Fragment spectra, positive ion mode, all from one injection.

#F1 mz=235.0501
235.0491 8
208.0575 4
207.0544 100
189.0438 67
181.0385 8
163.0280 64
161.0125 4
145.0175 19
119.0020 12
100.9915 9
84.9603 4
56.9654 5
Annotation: Likely metal adduct ion. (p = 0.90). Retention time: 98 s.

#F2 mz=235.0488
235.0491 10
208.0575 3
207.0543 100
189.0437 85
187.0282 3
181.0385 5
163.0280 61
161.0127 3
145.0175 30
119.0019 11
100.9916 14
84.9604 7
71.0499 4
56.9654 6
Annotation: Likely metal adduct ion. (p = 0.90). Retention time: 103 s.

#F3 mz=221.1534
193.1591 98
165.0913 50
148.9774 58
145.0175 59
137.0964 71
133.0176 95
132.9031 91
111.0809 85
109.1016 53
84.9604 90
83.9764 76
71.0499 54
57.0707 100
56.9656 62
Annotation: The ion is C14H21O2+. Some main peaks are unassigned, so the spectrum may be mixed. Retention time: 97 s.

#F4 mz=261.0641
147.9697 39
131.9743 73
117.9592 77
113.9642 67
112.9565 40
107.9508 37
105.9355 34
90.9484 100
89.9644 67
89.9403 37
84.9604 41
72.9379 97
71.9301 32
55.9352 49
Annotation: Reads as iron adduct ion (FeC7H17N4O3+). (p = 0.87). Retention time: 95 s.

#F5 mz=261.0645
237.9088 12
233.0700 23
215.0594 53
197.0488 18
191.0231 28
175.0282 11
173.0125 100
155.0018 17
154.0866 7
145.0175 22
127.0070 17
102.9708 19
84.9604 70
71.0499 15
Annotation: Reads as calcium adduct ion (CaC9H17O6+). (p = 0.60). Retention time: 102 s.

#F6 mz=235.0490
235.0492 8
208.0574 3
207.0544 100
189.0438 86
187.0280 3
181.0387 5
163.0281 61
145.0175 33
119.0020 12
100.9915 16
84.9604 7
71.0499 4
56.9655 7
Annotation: Likely metal adduct ion. (p = 0.90). Retention time: 102 s.

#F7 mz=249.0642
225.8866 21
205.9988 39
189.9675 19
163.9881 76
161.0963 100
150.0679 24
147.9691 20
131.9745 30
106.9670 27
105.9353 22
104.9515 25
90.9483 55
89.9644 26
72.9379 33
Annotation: Reads as iron adduct ion (FeC6H17N4O3+). (p = 0.85). Retention time: 95 s.

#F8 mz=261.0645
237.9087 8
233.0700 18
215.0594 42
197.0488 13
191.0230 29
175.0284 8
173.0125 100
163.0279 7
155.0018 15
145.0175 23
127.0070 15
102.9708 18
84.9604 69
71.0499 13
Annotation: Reads as calcium adduct ion (CaC9H17O6+). (p = 0.60). Retention time: 101 s.

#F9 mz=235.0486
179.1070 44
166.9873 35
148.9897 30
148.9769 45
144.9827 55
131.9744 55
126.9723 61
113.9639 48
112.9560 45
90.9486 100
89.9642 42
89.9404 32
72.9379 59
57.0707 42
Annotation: Likely inorganic or metal-containing ion. (p = 0.80). Retention time: 95 s.

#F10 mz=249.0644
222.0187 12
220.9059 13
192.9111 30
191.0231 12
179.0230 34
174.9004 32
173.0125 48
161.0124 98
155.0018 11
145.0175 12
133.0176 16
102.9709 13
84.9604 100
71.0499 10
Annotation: Reads as calcium adduct ion (CaC9H16NO3Na+). (p = 0.63). Retention time: 102 s.

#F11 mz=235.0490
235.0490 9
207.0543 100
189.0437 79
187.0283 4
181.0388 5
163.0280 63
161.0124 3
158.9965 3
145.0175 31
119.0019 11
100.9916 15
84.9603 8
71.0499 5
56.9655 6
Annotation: Likely metal adduct ion. (p = 0.90). Retention time: 101 s.

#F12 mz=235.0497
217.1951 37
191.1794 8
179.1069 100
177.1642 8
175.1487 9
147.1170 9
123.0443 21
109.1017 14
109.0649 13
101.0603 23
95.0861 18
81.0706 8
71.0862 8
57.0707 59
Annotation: Likely metal adduct ion. A better scan would help confirm this. (p = 0.88). Retention time: 100 s.

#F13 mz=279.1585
255.8805 9
237.9085 15
233.0694 11
220.9061 17
215.0594 24
208.9553 14
191.0230 12
173.0125 29
161.0122 8
149.0236 100 C8H5O3+
102.9708 9
84.9604 44
71.0499 54 C4H7O+
57.0707 16 C4H9+
Annotation: Tentative composition C16H23O4+. (p = 0.72). Retention time: 101 s.
Structure candidates for C16H22O4 [M+H]+, most likely first: Dibutyl phthalate, CCCCOC(=O)c1ccccc1C(=O)OCCCC: 12%; something else: 88%

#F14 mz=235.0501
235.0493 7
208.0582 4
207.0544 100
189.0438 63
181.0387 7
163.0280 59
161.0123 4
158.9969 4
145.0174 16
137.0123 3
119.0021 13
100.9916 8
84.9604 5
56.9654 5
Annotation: Likely metal adduct ion. (p = 0.90). Retention time: 99 s.

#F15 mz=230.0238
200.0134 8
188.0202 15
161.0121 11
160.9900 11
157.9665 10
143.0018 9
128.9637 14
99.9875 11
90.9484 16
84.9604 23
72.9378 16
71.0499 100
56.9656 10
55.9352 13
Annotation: Likely inorganic or metal-containing ion. (p = 0.80). Retention time: 102 s.

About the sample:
Source given for the study: environmental samples
Sample metadata: method: hydroxyl derivatization
Title: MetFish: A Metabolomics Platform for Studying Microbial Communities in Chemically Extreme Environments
